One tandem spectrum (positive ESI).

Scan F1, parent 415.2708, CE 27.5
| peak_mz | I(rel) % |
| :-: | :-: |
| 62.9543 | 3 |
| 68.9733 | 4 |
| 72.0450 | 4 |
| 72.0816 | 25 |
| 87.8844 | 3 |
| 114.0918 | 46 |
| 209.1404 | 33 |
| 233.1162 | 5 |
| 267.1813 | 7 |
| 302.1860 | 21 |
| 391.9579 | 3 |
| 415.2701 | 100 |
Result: Ion formula probably C23H35N4O3+. Confidence 0.69.
Fragment ions: 72.0450: C3H6NO+; 72.0816: C4H10N+; 114.0918: C6H12NO+; 209.1404: C10H17N4O+; 233.1162: C12H15N3O2+•; 267.1813: C13H23N4O2+; 302.1860: C17H24N3O2+; 415.2701: C23H35N4O3+ (precursor)

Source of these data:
Source given for the study: Selaginella moellendorffii
Instrument: Q Exactive
Study: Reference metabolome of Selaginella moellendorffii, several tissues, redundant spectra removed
